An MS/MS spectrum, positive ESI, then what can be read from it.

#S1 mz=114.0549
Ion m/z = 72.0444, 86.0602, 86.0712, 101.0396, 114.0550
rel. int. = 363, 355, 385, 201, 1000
assignment = C3H6NO+ (C2H2O lost), C4H8NO+ (CO lost), -, -, C5H8NO2+ precursor
Ion C5H8NO2+, likely [M+H]+ of C5H7NO2; structure open. Confidence 0.87. Observed at 1.6 min.
Structure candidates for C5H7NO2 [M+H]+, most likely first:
N-ethenyl-N-formylacetamide, C=CN(C=O)C(C)=O (14%)
1-(2,5-dihydro-1,3-oxazol-4-yl)ethanone, CC(=O)C1=NCOC1 (6%)
5-methyl-2-methylidene-1,3-oxazolidin-4-one, C=C1NC(=O)C(C)O1 (5%)
other (75%)

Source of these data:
Source: Komagataella phaffii
Mass spectrometer: Q Exactive HF
Preparation in this study: HILIC separation on ACQUITY UPLC BEH Amide column (2.1x100 mm, 1.7 um); A: water, 10 mM ammonium formate, 0.1% formic acid; B: 80% acetonitrile, same additives; Q Exactive HF, data-dependent MS/MS.
Method: HILIC BEH Amide, positive mode, ddMS2, Q Exactive HF
Carbon isotope: 12C (unlabelled)
Project: Komagataella phaffii metabolites BEH Amide 10mM HCOONH4 15min
MassIVE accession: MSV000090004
